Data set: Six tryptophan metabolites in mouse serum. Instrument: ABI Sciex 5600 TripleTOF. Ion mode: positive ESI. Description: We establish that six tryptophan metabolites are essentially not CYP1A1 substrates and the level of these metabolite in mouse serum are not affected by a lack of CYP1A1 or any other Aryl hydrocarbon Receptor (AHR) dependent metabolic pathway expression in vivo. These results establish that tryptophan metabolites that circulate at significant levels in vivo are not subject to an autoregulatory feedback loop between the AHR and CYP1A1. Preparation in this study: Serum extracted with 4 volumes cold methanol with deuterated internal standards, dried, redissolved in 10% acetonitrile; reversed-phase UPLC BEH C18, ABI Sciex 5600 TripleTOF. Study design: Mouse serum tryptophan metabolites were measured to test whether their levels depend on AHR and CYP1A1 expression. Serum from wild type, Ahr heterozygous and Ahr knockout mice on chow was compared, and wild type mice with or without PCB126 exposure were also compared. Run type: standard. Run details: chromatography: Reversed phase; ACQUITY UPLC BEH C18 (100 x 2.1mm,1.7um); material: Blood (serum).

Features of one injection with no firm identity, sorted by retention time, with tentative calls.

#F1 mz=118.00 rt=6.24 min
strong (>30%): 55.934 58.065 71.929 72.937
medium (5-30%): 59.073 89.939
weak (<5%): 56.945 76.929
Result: Reads as inorganic or metal-containing ion. (p = 0.80)

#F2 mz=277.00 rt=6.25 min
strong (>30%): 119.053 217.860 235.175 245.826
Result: Reads as inorganic or metal-containing ion. This scan alone may not settle the call. (p = 0.78)

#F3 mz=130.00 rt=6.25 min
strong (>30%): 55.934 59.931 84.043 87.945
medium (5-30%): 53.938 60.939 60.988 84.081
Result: Reads as inorganic or metal-containing ion. (p = 0.80)

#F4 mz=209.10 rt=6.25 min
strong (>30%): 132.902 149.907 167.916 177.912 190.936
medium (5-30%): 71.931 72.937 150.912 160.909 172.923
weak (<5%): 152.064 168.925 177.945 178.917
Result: Reads as inorganic or metal-containing ion. (p = 0.80)

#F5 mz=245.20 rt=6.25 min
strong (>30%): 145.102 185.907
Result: Reads as inorganic or metal-containing ion. This scan alone may not settle the call. (p = 0.78)

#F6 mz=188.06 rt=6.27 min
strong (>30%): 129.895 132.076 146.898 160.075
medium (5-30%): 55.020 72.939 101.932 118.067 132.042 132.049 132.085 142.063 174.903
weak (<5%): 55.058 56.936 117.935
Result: Reads as inorganic or metal-containing ion. This scan alone may not settle the call. (p = 0.78)

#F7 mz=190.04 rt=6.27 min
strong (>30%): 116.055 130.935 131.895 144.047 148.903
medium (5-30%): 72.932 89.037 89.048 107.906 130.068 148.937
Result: Reads as inorganic or metal-containing ion. This scan alone may not settle the call. (p = 0.78)

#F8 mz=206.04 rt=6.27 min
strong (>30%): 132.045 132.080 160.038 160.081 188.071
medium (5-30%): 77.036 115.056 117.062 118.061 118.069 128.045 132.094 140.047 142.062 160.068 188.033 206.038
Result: No confident match or formula.

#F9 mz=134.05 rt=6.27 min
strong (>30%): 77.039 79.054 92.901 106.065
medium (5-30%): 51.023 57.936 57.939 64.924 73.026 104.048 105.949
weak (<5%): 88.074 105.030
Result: Reads as inorganic or metal-containing ion. This scan alone may not settle the call. (p = 0.78)

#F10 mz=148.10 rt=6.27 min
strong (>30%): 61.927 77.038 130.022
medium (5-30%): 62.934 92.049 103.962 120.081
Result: Reads as inorganic or metal-containing ion. This scan alone may not settle the call. (p = 0.78)

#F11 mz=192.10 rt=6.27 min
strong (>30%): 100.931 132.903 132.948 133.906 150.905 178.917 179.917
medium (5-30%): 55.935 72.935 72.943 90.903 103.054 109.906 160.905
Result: Reads as inorganic or metal-containing ion. This scan alone may not settle the call. (p = 0.78)

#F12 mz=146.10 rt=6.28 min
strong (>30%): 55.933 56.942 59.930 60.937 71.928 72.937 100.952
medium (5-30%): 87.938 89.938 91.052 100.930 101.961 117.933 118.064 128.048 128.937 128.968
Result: Reads as inorganic or metal-containing ion. (p = 0.80)

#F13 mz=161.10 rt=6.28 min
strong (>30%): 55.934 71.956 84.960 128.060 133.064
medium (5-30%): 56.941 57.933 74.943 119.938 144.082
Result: Reads as inorganic or metal-containing ion. This scan alone may not settle the call. (p = 0.78)

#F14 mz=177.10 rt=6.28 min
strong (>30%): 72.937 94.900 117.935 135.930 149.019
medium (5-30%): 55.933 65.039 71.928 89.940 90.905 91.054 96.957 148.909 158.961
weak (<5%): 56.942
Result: Reads as inorganic or metal-containing ion. This scan alone may not settle the call. (p = 0.78)

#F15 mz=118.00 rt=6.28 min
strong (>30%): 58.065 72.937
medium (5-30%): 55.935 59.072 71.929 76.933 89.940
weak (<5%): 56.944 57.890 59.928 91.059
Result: Reads as inorganic or metal-containing ion. (p = 0.80)
